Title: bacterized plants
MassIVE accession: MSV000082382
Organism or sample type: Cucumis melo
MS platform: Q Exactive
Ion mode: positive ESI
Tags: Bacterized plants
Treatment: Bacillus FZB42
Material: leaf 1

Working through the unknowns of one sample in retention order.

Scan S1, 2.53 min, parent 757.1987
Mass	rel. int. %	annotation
145.029	5	C9H5O2+
163.039	100	C9H7O3+
271.060	4	C15H11O5+
283.060	31	C16H11O5+
307.081	7	C15H15O7+
309.075	5	C18H13O5+
313.070	53	C17H13O6+
337.071	24	C19H13O6+
361.071	4	C21H13O6+
367.082	11	C20H15O7+
379.082	9	C21H15O7+
397.092	8	C21H17O8+
415.103	12	C21H19O9+
433.113	12	C21H21O10+
Call: [M+H]+ of C36H36O18; a weak lead is O=C(C=Cc1ccc(O)c(O)c1)OCC1OC(OC2C(c3c(O)cc4oc(-c5ccc(O)cc5)cc(=O)c4c3O)OC(CO)C(O)C2O)C(O)C(O)C1O or something close to it. Likely class: Flavonoids. Estimated probability 0.53.
Chance of each structure for C36H36O18 [M+H]+: O=C(C=Cc1ccc(O)c(O)c1)OCC1OC(OC2C(c3c(O)cc4oc(-c5ccc(O)cc5)cc(=O)c4c3O)OC(CO)C(O)C2O)C(O)C(O)C1O, p=0.23; Isovitexin 7-O-(6'''-caffeoyl)-glucopyranoside, O=C(C=Cc1ccc(O)c(O)c1)OCC1OC(Oc2cc3oc(-c4ccc(O)cc4)cc(=O)c3c(O)c2C2OC(CO)C(O)C(O)C2O)C(O)C(O)C1O, p=0.08; none of these, p=0.69

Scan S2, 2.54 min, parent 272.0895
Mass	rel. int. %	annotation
84.081	9	C5H10N+ loss of C8H5NaO4
106.063	29	C5H9NNa+ loss of C8H6O4
161.021	33	C7H6NaO3+ loss of C6H9NO
272.090	100	C13H15NNaO4+ (precursor)
Call: C13H15NNaO4+; most likely C13H15NO4 as [M+Na]+. No structure assigned. Estimated probability 0.78.
Chance of each structure for C13H15NO4 [M+Na]+: 1-(3-hydroxybenzoyl)piperidine-2-carboxylic acid, O=C(O)C1CCCCN1C(=O)c1cccc(O)c1, p=0.17; none of these, p=0.83

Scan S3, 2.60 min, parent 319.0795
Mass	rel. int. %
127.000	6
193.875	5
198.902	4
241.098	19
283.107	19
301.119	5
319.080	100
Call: Ion formula C14H16NaO7+; adduct and structure open. Another ion of the same compound would help confirm this.
